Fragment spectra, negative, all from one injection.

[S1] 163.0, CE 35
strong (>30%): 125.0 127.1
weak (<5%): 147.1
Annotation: Reads as inorganic or metal-containing ion. This scan alone may not settle the call. Confidence 0.78. RT 2261 s.

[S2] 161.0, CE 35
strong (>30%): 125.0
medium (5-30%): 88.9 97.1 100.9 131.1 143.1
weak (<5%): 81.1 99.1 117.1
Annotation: The ion is C6H3Cl2O-. This scan alone may not settle the call. RT 2262 s.

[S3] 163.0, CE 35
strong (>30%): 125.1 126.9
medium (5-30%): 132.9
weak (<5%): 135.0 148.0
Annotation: Reads as inorganic or metal-containing ion. Confidence 0.65. RT 2263 s.

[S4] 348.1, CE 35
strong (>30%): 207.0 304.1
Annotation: Tentatively Ampicillin, CC1(C)SC2C(NC(=O)C(N)c3ccccc3)C(=O)N2C1C(=O)O or a related isomer (C16H19N3O4S, [M-H]-). This scan alone may not settle the call. Confidence 0.68. RT 2263 s.
Chance of each structure for C16H19N3O4S [M-H]-: Ampicillin, CC1(C)SC2C(NC(=O)C(N)c3ccccc3)C(=O)N2C1C(=O)O, p=0.68 | Penicillin T, CC1(C)SC2C(NC(=O)Cc3ccc(N)cc3)C(=O)N2C1C(=O)O, p=0.03 | none of these, p=0.29

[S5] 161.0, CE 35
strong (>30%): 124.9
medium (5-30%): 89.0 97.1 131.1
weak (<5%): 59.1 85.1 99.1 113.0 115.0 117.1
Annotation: The ion is C6H3Cl2O-. This scan alone may not settle the call. RT 2264 s.

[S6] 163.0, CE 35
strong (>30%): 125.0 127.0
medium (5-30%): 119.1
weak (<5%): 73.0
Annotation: Best ion formula, uncertain: C6H3Cl2O-. What was isolated is the M+2 isotope of that ion. RT 2264 s.

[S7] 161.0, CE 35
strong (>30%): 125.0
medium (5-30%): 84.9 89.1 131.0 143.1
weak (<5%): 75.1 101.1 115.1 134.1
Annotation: The ion is C6H3Cl2O-. This scan alone may not settle the call. RT 2266 s.

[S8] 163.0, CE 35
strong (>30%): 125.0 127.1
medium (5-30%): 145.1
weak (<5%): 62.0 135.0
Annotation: Best ion formula, uncertain: C6H3Cl2O-. What was isolated is the M+2 isotope of that ion. RT 2266 s.

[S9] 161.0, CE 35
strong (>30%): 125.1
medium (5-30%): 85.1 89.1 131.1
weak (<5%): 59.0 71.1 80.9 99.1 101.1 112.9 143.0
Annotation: The ion is C6H3Cl2O-. This scan alone may not settle the call. RT 2267 s.

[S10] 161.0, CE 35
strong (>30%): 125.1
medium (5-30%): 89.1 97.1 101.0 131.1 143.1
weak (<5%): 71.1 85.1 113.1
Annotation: The ion is C6H3Cl2O-. This scan alone may not settle the call. RT 2269 s.

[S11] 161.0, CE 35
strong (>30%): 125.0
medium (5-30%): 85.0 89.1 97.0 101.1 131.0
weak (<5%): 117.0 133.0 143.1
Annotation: The ion is C6H3Cl2O-. This scan alone may not settle the call. RT 2271 s.

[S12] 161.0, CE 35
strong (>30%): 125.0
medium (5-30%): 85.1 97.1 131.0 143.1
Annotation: The ion is C6H3Cl2O-. This scan alone may not settle the call. RT 2273 s.

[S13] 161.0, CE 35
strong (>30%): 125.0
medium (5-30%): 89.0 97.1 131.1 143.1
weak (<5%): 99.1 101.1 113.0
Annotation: The ion is C6H3Cl2O-. This scan alone may not settle the call. RT 2275 s.

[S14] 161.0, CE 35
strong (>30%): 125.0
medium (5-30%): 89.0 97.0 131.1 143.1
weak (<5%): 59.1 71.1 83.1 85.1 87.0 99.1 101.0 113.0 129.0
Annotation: The ion is C6H3Cl2O-. This scan alone may not settle the call. RT 2277 s.

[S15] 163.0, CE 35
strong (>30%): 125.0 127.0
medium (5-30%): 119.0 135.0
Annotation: Best ion formula, uncertain: C6H3Cl2O-. What was isolated is the M+2 isotope of that ion. RT 2277 s.

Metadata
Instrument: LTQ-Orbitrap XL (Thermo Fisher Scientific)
Sample metadata: blank or medium control
Project: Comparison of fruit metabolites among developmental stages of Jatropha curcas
